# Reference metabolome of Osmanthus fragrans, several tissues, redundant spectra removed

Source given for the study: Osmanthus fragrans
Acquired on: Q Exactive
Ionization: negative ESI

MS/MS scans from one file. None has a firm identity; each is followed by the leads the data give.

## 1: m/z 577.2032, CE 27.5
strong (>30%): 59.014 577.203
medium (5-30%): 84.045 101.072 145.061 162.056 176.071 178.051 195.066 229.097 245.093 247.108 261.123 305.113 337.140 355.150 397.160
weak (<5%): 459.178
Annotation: Low-mass fragments fit 101.072 C4H9N2O-, 84.045 C4H6NO-, 59.014 C2H3O2-.

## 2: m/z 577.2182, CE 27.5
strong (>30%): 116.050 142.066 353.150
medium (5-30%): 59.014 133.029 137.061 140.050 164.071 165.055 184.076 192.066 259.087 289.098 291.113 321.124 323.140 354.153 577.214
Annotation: Low-mass fragments fit 142.066 C10H8N-, 116.050 C8H6N-, 59.014 C2H3O2-.

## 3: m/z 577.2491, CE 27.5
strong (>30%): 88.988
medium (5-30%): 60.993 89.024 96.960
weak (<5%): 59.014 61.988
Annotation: Low-mass fragments fit 89.024 C3H5O3-. Possible markers: 89.024 (lactate). Formula candidates: C31H37N4O5S- (score 0.21, explains 97%).

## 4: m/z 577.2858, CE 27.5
strong (>30%): 59.014 [C2H3O2-] 71.014 [C3H3O2-] 101.024 [C4H5O3-] 385.223 517.265
medium (5-30%): 73.029 [C3H5O2-] 83.014 [C4H3O2-] 85.029 [C4H5O2-] 89.024 [C3H5O3-] 99.009 [C4H3O3-] 113.024 [C5H5O3-] 119.035 [C4H7O4-] 131.035 [C5H7O4-] 149.045 [C5H9O5-] 161.045 [C6H9O5-] 179.056 [C6H11O6-] 518.268
weak (<5%): 143.035 [C6H7O4-]
Annotation: The ion is C27H45O13-. Class: Prenol lipids.

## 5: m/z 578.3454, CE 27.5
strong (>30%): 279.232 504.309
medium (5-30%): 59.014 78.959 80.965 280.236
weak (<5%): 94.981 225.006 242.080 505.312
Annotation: Tentative composition C28H53NO9P-.

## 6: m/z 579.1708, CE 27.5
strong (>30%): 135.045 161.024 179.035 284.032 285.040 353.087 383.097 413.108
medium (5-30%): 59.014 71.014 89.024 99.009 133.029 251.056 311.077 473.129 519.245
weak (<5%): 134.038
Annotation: Low-mass fragments fit 99.009 C4H3O3-, 89.024 C3H5O3-, 71.014 C3H3O2-, 59.014 C2H3O2-.

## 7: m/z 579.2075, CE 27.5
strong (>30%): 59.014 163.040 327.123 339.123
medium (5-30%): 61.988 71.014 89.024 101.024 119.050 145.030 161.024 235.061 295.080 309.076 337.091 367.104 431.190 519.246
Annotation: Low-mass fragments fit 119.050 C8H7O-, 101.024 C4H5O3-, 89.024 C3H5O3-, 71.014 C3H3O2-, 59.014 C2H3O2-.

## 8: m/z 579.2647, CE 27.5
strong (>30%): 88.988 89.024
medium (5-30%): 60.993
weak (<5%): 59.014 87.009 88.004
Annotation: Low-mass fragments fit 89.024 C3H5O3-. Possible markers: 89.024 (lactate). Formula candidates: C31H39N4O5S- (score 0.09, explains 100%).

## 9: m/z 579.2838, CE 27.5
strong (>30%): 80.965 [HO3S-] 579.283 [precursor]
medium (5-30%): 71.014 [C3H3O2-] 78.986 [CH3O2S-] 79.957 94.981 [CH3O3S-] 122.976 [C2H3O4S-] 148.991 [C4H5O4S-] 152.986 [C3H5O5S-] 164.986 [C4H5O5S-] 225.007 [C6H9O7S-]
weak (<5%): 101.024 [C4H5O3-] 106.981 [C2H3O3S-] 134.976 [C3H3O4S-] 206.997 [C6H7O6S-] 281.248 299.044 506.325
Annotation: Probably SQMG 18:2, C27H48O11S, as [M-H]-.

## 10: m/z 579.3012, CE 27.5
strong (>30%): 71.014 [C3H3O2-] 101.024 [C4H5O3-] 519.280
medium (5-30%): 59.014 [C2H3O2-] 61.988 73.029 [C3H5O2-] 85.029 [C4H5O2-] 89.024 [C3H5O3-] 99.009 [C4H3O3-] 113.024 [C5H5O3-] 161.045 [C6H9O5-] 357.228 520.284
weak (<5%): 55.019 57.034 83.014 [C4H3O2-] 95.014 [C5H3O2-] 159.030
Annotation: The ion is C27H47O13-.

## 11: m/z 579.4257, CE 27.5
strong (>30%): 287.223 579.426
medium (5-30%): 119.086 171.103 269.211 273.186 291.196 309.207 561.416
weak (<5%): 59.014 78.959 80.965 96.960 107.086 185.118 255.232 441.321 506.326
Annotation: Low-mass fragments fit 119.086 C9H11-, 107.086 C8H11-, 59.014 C2H3O2-.

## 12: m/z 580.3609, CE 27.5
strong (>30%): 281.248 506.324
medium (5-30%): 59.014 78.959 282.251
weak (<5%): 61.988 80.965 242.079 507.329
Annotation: The ion is C28H55NO9P-.

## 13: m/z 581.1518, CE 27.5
strong (>30%): 135.045 [C8H7O2-] 179.035 [C9H7O4-]
medium (5-30%): 59.014 [C2H3O2-] 71.014 [C3H3O2-] 89.024 [C3H5O3-] 101.024 [C4H5O3-] 134.037 137.024 [C7H5O3-] 161.024 [C9H5O3-] 166.027 [C8H6O4-•] 167.030 181.051 [C9H9O4-] 182.053 299.056 369.060 417.155 [C22H25O8- loss of C4H4O7] 418.158 419.163
Annotation: Tentatively COC(=O)CC1C(C(=O)O)=COC(OC2OC(CO)C(O)C(O)C2O)C1=CCOC(=O)C=Cc1ccc(O)c(O)c1 or a related isomer (C26H30O15, [M-H]-).

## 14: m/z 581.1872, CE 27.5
strong (>30%): 59.014 [C2H3O2-] 61.988 71.014 [C3H3O2-] 89.024 [C3H5O3-] 93.035 [C6H5O-] 125.024 [C6H5O3-] 137.024 [C7H5O3-] 227.071 [C14H11O3-] 293.087 413.108
medium (5-30%): 99.009 [C4H3O3-] 101.024 [C4H5O3-] 113.024 [C5H5O3-] 121.029 [C7H5O2-] 149.045 191.056 233.067 [C9H13O7-] 291.087 [C15H15O6-]
Annotation: The ion is C27H33O14-.

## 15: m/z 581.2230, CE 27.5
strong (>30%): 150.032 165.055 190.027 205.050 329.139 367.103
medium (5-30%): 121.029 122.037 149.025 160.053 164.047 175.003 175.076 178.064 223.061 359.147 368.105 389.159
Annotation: Low-mass fragments fit 121.029 C7H5O2-. Formula candidates: C22H38N4O12P- (score 0.16, explains 100%).

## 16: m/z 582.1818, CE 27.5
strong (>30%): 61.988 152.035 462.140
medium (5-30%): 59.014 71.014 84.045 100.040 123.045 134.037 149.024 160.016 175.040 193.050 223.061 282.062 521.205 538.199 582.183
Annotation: Low-mass fragments fit 149.024 C8H5O3-, 123.045 C7H7O2-, 100.040 C4H6NO2-, 84.045 C4H6NO-, 71.014 C3H3O2-, 59.014 C2H3O2-.

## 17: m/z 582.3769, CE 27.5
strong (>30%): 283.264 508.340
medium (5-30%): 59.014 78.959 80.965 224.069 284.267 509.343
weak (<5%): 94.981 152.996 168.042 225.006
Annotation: Tentatively the lipid LPC 18:0 (C26H54NO7P, [M+CH3COO]-).

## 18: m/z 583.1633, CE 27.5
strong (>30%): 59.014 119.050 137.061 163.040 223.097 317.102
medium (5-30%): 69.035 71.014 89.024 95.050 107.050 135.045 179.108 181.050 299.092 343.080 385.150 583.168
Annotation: Low-mass fragments fit 119.050 C8H7O-, 107.050 C7H7O-, 95.050 C6H7O-, 89.024 C3H5O3-, 71.014 C3H3O2-, 69.035 C4H5O-, 59.014 C2H3O2-.

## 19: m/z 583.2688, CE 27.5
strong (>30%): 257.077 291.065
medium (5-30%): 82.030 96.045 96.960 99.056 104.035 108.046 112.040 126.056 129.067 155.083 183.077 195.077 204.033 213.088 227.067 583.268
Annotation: Low-mass fragments fit 155.083 C7H11N2O2-, 129.067 C5H9N2O2-, 126.056 C6H8NO2-, 112.040 C5H6NO2-, 108.046 C6H6NO-, 104.035 C3H6NO3-, 99.056 C4H7N2O-, 96.045 C5H6NO-, 82.030 C4H4NO-.

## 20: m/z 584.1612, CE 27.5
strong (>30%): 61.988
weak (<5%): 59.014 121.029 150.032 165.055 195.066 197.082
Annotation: Unknown.

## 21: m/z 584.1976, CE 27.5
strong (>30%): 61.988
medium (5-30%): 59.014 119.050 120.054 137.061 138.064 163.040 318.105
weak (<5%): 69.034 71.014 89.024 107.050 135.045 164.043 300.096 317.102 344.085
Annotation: Low-mass fragments fit 119.050 C8H7O-, 59.014 C2H3O2-.

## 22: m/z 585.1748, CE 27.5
strong (>30%): 59.014 [C2H3O2-] 71.014 [C3H3O2-] 82.954 [ClO3-] 89.024 [C3H5O3-] 134.037 [C8H6O2-•] 135.045 [C8H7O2-] 161.024 [C9H5O3-] 179.035 [C9H7O4-] 193.050 [C10H9O4-] 369.135 [C21H21O6-]
medium (5-30%): 61.988 101.024 [C4H5O3-] 113.024 [C5H5O3-] 137.024 [C7H5O3-] 149.024 [C8H5O3-] 178.027 [C9H6O4-•] 223.061 [C11H11O5-] 339.087 [C13H20ClO8-]
Annotation: Tentative composition C27H34ClO12-.

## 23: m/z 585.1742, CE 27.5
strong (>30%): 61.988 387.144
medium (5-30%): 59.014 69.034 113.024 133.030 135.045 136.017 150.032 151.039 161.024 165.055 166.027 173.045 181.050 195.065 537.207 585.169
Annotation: Low-mass fragments fit 113.024 C5H5O3-, 69.034 C4H5O-, 59.014 C2H3O2-.

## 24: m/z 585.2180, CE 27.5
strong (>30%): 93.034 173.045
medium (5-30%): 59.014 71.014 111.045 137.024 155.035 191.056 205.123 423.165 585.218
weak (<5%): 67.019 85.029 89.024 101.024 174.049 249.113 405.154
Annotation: Precursor loses C6H10O5 to 423.165. Low-mass fragments fit 111.045 C6H7O2-, 93.034 C6H5O-, 71.014 C3H3O2-, 59.014 C2H3O2-. Possible markers: 93.034 (phenolate).

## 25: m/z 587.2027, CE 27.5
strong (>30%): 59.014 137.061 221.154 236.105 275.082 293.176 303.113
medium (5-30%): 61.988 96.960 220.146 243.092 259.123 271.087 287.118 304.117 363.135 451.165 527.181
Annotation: Precursor loses C2H4O2 to 527.181. Low-mass fragments fit 59.014 C2H3O2-.
